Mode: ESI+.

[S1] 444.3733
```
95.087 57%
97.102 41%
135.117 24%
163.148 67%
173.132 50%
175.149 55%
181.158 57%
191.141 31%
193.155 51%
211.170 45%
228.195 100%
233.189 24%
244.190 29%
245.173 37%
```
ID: Small ions: 97.102 C7H13+. Tentative formulas, best first: C25H50NO5+ 0.29. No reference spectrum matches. Elutes at 564 s.

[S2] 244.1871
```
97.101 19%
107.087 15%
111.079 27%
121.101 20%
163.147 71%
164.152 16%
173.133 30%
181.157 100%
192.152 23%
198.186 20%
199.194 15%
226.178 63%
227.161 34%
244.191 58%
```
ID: Neutral losses: NH3 to 227.161, H2O to 226.178. Small ions: 97.101 C7H13+. No formula scored well. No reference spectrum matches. Elutes at 566 s.

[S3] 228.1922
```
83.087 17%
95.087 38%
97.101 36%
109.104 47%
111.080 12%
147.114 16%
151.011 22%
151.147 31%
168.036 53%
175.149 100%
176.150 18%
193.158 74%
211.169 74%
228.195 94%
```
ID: No formula scored well. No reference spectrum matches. Elutes at 567 s.

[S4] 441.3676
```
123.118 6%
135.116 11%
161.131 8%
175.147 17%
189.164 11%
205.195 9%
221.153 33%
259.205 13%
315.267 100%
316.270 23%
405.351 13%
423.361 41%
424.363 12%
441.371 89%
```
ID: Tentative composition C30H49O2+. This scan alone may not settle the call. Estimated probability 0.68. Elutes at 575 s.
Peak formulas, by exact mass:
189.164 = C14H21+
205.195 = C15H25+
221.153 = C14H21O2+
259.205 = C18H27O+
315.267 = C22H35O+
405.351 = C30H45+
423.361 = C30H47O+
441.371 = C30H49O2+ (precursor)
Ranked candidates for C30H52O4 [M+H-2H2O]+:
Protopanaxatriol, CC(C)=CCCC(C)(O)C1CCC2(C)C1C(O)CC1C3(C)CCC(O)C(C)(C)C3C(O)CC12C (30%)
something else (70%)

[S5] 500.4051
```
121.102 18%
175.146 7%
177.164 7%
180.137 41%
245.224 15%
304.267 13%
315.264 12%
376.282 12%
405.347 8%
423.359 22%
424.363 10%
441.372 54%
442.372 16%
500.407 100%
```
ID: Tentative formulas, best first: C27H54N3O5+ 0.17. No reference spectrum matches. Elutes at 576 s.

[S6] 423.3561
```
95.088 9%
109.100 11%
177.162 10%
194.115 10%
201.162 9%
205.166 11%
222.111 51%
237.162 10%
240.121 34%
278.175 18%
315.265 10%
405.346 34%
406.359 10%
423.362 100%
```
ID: Neutral losses: H2O to 405.346. No formula scored well. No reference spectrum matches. Elutes at 577 s.

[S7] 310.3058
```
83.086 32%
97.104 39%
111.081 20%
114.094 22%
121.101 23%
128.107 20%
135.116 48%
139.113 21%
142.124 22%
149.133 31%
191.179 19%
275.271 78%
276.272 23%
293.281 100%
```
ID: Neutral losses: NH3 to 293.281. Small ions: 83.086 C6H11+. No formula scored well. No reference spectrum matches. Elutes at 590 s.

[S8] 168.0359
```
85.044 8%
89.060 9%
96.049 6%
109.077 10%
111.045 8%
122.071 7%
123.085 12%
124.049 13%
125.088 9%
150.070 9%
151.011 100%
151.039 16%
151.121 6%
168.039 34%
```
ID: No formula scored well. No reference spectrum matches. Elutes at 606 s.

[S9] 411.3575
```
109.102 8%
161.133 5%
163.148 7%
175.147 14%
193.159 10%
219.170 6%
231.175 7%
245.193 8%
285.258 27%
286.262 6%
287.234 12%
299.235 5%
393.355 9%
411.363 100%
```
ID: Composition C29H47O+; not identified further. Class: Steroids and steroid derivatives. This scan alone may not settle the call. Estimated probability 0.92. Elutes at 613 s.
Peak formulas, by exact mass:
109.102 = C8H13+
193.159 = C13H21O+
231.175 = C16H23O+
285.258 = C21H33+
287.234 = C20H31O+
299.235 = C21H31O+
393.355 = C29H45+
411.363 = C29H47O+ (precursor)

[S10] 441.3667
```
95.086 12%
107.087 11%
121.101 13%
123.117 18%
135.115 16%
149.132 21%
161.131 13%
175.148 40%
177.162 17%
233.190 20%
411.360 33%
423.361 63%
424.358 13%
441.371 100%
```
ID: Tentative composition C30H49O2+. Estimated probability 0.63. Elutes at 622 s.
Peak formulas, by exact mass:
95.086 = C7H11+
177.162 = C13H21+
233.190 = C16H25O+
411.360 = C29H47O+
423.361 = C30H47O+
441.371 = C30H49O2+ (precursor)

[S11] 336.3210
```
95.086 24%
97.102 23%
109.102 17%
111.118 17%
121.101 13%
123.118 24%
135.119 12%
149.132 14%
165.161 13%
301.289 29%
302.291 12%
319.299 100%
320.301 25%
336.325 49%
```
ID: Small ions: 111.118 C8H15+, 109.102 C8H13+, 97.102 C7H13+, 95.086 C7H11+. No formula scored well. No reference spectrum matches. Elutes at 629 s.

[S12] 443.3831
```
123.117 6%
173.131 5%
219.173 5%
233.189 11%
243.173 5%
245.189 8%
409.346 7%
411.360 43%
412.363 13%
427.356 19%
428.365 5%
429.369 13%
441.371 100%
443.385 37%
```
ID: Tentative formulas, best first: C25H51N2O4+ 0.32; C30H51O2+ 0.17. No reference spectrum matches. Elutes at 630 s.

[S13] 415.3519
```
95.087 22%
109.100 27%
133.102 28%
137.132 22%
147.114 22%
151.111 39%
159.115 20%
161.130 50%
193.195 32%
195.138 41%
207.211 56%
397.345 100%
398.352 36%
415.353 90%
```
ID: Tentative composition C28H47O2+. This scan alone may not settle the call. Estimated probability 0.77. Elutes at 642 s.
Peak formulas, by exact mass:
95.087 = C7H11+
109.100 = C8H13+
133.102 = C10H13+
137.132 = C10H17+
151.111 = C10H15O+
159.115 = C12H15+
193.195 = C14H25+
195.138 = C12H19O2+
207.211 = C15H27+
397.345 = C28H45O+
415.353 = C28H47O2+ (precursor)

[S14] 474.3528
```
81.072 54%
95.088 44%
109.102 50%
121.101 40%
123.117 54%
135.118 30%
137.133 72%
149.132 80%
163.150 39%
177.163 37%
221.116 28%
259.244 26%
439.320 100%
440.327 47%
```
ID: Small ions: 137.133 C10H17+, 109.102 C8H13+. Tentative formulas, best first: C24H48N3O6+ 0.11; C29H48NO4+ 0.09. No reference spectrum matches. Elutes at 652 s.

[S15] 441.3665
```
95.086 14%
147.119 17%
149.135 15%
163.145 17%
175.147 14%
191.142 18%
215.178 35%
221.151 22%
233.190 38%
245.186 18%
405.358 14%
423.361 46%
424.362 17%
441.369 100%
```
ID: Small ions: 95.086 C7H11+. Tentative formulas, best first: C25H49N2O4+ 0.39. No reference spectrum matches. Elutes at 658 s.

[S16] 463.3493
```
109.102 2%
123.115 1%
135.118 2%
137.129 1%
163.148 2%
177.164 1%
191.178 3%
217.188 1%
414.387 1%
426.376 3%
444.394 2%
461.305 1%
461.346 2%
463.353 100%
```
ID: Composition C30H48NaO2+; not identified further. Another ion of the same compound would help confirm this. Elutes at 661 s.

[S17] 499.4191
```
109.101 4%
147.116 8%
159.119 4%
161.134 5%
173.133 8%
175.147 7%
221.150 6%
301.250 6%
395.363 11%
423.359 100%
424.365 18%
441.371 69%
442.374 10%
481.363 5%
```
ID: Tentative formulas, best first: C33H55O3+ 0.20. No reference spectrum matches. Elutes at 664 s.

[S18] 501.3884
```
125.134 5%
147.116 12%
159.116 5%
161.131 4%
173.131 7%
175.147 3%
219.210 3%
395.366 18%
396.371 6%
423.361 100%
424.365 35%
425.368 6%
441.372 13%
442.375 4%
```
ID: Tentative composition C32H53O4+. This scan alone may not settle the call. Estimated probability 0.71. Elutes at 667 s.
Peak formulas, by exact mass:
125.134 = C9H17+
147.116 = C11H15+
159.116 = C12H15+
173.131 = C13H17+
395.366 = C29H47+
423.361 = C30H47O+
441.372 = C30H49O2+

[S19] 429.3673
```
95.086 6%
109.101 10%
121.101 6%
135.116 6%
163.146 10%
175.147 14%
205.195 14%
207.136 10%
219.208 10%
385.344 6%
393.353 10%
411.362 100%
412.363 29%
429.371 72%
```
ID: Tentative composition C29H49O2+. This scan alone may not settle the call. Estimated probability 0.65. Elutes at 678 s.
Peak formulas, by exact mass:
95.086 = C7H11+
109.101 = C8H13+
205.195 = C15H25+
207.136 = C13H19O2+
219.208 = C16H27+
385.344 = C27H45O+
393.353 = C29H45+
411.362 = C29H47O+
429.371 = C29H49O2+ (precursor)
Ranked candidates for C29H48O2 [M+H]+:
CCC(CCC(C)C1CCC2C3C(=O)C=C4CC(O)CCC4(C)C3CCC12C)C(C)C (8%)
CCC(CCC(C)C1CCC2C3C(C=O)=C4CC(O)CCC4(C)C3CCC12C)C(C)C (5%)
something else (87%)

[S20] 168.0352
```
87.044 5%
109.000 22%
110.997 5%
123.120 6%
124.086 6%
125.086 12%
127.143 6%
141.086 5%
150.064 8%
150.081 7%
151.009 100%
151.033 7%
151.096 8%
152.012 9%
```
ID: Neutral losses: NH3 to 151.009. No formula scored well. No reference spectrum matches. Elutes at 682 s.

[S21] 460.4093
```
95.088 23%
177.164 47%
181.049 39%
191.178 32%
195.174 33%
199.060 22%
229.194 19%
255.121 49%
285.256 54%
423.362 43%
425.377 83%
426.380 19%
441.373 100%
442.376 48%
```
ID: Tentative composition C30H52NO2+. What was isolated is the M+2 isotope of that ion. Estimated probability 0.58. Elutes at 697 s.

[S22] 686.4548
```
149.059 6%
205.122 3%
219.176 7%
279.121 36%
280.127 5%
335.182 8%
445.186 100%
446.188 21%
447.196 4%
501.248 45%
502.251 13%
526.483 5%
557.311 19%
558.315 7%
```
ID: Tentative composition C40H64NO8+. Estimated probability 0.61. Elutes at 698 s.
Peak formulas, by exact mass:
149.059 = C9H9O2+
219.176 = C15H23O+
279.121 = C15H19O5+
445.186 = C24H29O8+
501.248 = C28H37O8+
557.311 = C32H45O8+
Ranked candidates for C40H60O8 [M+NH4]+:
CC(C)(C)c1cc(CCC(=O)OCC2(COC(=O)CCc3cc(C(C)(C)C)c(O)c(C(C)(C)C)c3)COCOC2)cc(C(C)(C)C)c1O (in silico) (20%)
something else (80%)

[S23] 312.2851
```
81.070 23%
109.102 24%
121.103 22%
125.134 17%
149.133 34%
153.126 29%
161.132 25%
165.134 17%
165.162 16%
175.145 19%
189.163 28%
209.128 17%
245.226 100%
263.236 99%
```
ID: Small ions: 109.102 C8H13+. No formula scored well. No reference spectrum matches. Elutes at 699 s.

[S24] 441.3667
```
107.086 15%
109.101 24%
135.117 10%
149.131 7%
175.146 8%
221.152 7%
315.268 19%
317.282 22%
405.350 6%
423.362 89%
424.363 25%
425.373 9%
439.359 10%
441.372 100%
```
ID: Tentative composition C30H49O2+. Estimated probability 0.63. Elutes at 703 s.
Peak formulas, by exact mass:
107.086 = C8H11+
109.101 = C8H13+
221.152 = C14H21O2+
315.268 = C22H35O+
317.282 = C22H37O+
405.350 = C30H45+
423.362 = C30H47O+
441.372 = C30H49O2+ (precursor)

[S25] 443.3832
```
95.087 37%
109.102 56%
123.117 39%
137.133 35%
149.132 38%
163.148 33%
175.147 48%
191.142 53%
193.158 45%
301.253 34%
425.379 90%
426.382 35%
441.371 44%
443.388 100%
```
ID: Ion C30H51O2+, likely [M+H]+ of C30H50O2; structure open. This scan alone may not settle the call. Estimated probability 0.86. Elutes at 706 s.
Peak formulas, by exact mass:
95.087 = C7H11+
109.102 = C8H13+
137.133 = C10H17+
191.142 = C13H19O+
193.158 = C13H21O+
301.253 = C21H33O+
425.379 = C30H49O+
443.388 = C30H51O2+ (precursor)

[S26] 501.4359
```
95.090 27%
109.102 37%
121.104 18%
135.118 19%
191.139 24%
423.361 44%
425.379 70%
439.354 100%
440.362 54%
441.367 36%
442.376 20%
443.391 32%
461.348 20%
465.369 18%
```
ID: Small ions: 109.102 C8H13+. Tentative formulas, best first: C33H57O3+ 0.24. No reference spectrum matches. Elutes at 707 s.

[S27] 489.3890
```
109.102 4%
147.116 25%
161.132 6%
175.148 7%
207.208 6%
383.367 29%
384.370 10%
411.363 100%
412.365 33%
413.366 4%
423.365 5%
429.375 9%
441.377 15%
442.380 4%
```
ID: Tentative formulas, best first: C31H53O4+ 0.33. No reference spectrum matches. Elutes at 709 s.

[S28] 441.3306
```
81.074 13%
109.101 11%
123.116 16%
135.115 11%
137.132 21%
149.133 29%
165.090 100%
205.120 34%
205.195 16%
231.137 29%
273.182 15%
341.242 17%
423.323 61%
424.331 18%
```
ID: Tentatively Vatiquinone, CC(C)=CCCC(C)=CCCC(C)=CCCC(C)(O)CCC1=C(C)C(=O)C(C)=C(C)C1=O or a related isomer (C29H44O3, [M+H]+). Class: Prenol lipids. Estimated probability 0.51. Elutes at 714 s.
Peak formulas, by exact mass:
109.101 = C8H13+
137.132 = C10H17+
165.090 = C10H13O2+
205.120 = C13H17O2+
205.195 = C15H25+
231.137 = C15H19O2+
273.182 = C18H25O2+
423.323 = C29H43O2+
Ranked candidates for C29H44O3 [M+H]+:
Vatiquinone, CC(C)=CCCC(C)=CCCC(C)=CCCC(C)(O)CCC1=C(C)C(=O)C(C)=C(C)C1=O (33%)
CC(C)=CCCC(C)=CCCC(C)=CCCC1(C)CCc2c(CO)c(O)c(C)c(C)c2O1 (5%)
13'-hydroxy-alpha-tocotrienol, CC(=CCCC(C)=CCCC(C)=CCCC1(C)CCc2c(C)c(O)c(C)c(C)c2O1)CO (5%)
CCC(C)=CCCC(C)=CCCC(C)=CCC(C)(O)CCC1=C(C)C(=O)C(C)=C(C)C1=O (3%)
something else (54%)

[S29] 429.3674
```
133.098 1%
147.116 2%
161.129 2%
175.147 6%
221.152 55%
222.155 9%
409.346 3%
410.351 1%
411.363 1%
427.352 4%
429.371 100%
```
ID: Tentative composition C29H49O2+. This scan alone may not settle the call. Estimated probability 0.64. Elutes at 717 s.
Peak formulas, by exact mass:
221.152 = C14H21O2+
429.371 = C29H49O2+ (precursor)

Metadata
Source given for the study: eudicotyledons
MS platform: Maxis II q-TOF
Preparation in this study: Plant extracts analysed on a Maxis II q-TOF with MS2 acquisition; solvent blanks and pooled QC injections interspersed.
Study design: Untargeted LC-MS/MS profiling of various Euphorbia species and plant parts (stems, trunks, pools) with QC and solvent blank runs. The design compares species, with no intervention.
Study: Various plant parts
